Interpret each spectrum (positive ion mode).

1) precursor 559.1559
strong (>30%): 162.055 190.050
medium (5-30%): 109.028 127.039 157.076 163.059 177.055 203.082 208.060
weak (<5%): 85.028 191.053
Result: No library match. Tentative formulas, best first: C18H33N4O12P2+, score 0.09. Observed at 152 s.

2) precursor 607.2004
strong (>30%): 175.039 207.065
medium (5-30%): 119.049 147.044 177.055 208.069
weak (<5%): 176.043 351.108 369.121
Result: Ion C29H35O14+, likely [M+H]+ of C29H34O14; structure open. Class: Cinnamic acids and derivatives. (p = 0.86). Observed at 182 s.
Assigned peaks: 119.049 C8H7O+ | 147.044 C9H7O2+ | 175.039 C10H7O3+ | 177.055 C10H9O3+ | 207.065 C11H11O4+ | 351.108 C17H19O8+ | 369.121 C17H21O9+

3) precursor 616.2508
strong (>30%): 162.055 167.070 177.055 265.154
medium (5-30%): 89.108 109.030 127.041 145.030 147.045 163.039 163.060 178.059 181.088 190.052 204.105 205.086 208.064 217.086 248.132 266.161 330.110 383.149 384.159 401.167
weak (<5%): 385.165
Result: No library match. No confident formula. Low-mass fragments fit 109.030 C6H5O2+, 89.108 C4H13N2+. Observed at 130 s.

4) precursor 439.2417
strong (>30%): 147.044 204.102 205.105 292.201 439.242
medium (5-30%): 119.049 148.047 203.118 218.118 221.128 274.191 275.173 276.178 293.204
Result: [M+H]+ of C25H31N3O4; a weak lead is Dicoumaroyl Spermidine, O=C(C=Cc1ccc(O)cc1)NCCCCNCCCNC(=O)C=Cc1ccc(O)cc1 or something close to it. What was isolated is the M+1 isotope of that ion. (p = 0.53). Observed at 150 s.

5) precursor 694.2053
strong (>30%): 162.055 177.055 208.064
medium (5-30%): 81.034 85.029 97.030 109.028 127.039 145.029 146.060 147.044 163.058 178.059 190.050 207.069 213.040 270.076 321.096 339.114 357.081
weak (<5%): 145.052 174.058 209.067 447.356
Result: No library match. No confident formula. Low-mass fragments fit 97.030 C5H5O2+, 85.029 C4H5O2+. Observed at 170 s.

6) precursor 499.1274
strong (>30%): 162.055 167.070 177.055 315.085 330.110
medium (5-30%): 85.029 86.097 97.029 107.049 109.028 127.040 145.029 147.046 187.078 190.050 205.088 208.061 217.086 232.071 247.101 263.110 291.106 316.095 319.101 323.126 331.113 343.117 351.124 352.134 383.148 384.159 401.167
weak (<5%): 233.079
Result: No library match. No confident formula. Low-mass fragments fit 97.029 C5H5O2+, 86.097 C5H12N+, 85.029 C4H5O2+. Observed at 129 s.

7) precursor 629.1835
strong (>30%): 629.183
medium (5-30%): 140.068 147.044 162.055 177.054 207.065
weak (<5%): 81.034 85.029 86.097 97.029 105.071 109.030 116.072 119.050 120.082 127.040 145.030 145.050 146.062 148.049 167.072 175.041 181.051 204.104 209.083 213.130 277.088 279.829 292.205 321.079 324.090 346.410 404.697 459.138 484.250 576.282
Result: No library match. No confident formula. Low-mass fragments fit 120.082 C8H10N+, 116.072 C5H10NO2+, 109.030 C6H5O2+, 105.071 C8H9+, 97.029 C5H5O2+, 86.097 C5H12N+, 85.029 C4H5O2+. Observed at 183 s.

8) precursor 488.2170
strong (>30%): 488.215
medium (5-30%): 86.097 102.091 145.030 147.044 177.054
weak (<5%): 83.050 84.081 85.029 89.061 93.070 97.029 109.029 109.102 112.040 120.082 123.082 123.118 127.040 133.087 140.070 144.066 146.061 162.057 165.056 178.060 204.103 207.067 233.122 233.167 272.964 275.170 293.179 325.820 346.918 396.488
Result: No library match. No confident formula. Low-mass fragments fit 144.066 C6H10NO3+, 133.087 C6H13O3+, 123.118 C9H15+, 112.040 C5H6NO2+, 109.102 C8H13+, 109.029 C6H5O2+, 97.029 C5H5O2+, 93.070 C7H9+, 89.061 C4H9O2+, 86.097 C5H12N+, 85.029 C4H5O2+, 84.081 C5H10N+, 83.050 C5H7O+. Observed at 179 s.

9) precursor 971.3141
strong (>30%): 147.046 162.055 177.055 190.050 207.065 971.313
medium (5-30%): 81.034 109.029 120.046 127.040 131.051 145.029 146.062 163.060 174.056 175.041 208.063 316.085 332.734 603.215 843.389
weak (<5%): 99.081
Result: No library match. No confident formula. Low-mass fragments fit 109.029 C6H5O2+, 81.034 C5H5O+. Observed at 175 s.

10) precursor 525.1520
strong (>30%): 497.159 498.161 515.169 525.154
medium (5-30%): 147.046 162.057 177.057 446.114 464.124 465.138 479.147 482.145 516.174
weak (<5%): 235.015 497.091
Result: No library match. No confident formula. Mass differences fit CO to 497.159, CH2O2 to 479.147. Observed at 192 s.

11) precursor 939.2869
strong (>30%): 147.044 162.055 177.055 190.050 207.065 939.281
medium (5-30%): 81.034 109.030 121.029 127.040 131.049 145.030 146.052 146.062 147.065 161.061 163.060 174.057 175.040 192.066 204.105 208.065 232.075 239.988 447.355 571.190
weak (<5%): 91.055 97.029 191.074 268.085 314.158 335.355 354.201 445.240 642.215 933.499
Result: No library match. No confident formula. Low-mass fragments fit 109.030 C6H5O2+, 81.034 C5H5O+. Observed at 179 s.

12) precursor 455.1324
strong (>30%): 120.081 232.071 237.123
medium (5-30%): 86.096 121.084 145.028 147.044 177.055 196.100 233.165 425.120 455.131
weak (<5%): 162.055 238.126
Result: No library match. No confident formula. Low-mass fragments fit 120.081 C8H10N+, 86.096 C5H12N+. Observed at 181 s.

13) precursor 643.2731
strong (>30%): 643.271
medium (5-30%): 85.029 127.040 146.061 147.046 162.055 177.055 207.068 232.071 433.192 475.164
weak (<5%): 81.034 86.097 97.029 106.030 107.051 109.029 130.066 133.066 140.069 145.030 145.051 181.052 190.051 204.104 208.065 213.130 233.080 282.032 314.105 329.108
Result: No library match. No confident formula. Low-mass fragments fit 130.066 C9H8N+, 109.029 C6H5O2+, 97.029 C5H5O2+, 86.097 C5H12N+, 85.029 C4H5O2+, 81.034 C5H5O+. Observed at 175 s.

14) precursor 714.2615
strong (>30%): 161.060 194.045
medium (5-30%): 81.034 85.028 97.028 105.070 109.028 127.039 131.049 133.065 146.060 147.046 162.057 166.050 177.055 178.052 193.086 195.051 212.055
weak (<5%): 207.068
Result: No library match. No confident formula. Low-mass fragments fit 105.070 C8H9+, 85.028 C4H5O2+. Observed at 184 s.

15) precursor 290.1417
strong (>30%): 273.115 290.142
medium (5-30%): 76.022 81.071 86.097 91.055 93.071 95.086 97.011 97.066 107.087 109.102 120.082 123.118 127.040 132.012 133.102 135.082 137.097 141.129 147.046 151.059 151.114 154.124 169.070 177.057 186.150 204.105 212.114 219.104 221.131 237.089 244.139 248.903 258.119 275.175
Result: Ion C13H24NO4S+, likely [M+H]+ of C13H23NO4S; structure open. (p = 0.72). Observed at 174 s.
Assigned peaks: 76.022 C2H6NS+ | 81.071 C6H9+ | 86.097 C5H12N+ | 91.055 C7H7+ | 93.071 C7H9+ | 95.086 C7H11+ | 97.011 C5H5S+ | 97.066 C6H9O+ | 107.087 C8H11+ | 120.082 C8H10N+ | 127.040 C6H7O3+ | 132.012 C4H6NO2S+ | 133.102 C10H13+ | 151.059 C9H11S+ | 177.057 C7H13O3S+ | 204.105 C9H18NO2S+ (C4H6O2 lost) | 219.104 C10H19O3S+ (C3H5NO lost) | 273.115 C13H21O4S+ (NH3 lost) | 290.142 precursor

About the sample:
Sample origin: Zea mays with Bacillus subtilis
MS platform: Q-Exactive
Preparation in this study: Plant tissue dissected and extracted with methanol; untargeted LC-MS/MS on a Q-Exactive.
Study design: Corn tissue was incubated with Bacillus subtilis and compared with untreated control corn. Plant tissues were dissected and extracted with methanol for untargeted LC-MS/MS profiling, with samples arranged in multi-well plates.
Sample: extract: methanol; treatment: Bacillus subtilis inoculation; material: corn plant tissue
Dataset: Corn-Bacillus Interaction V
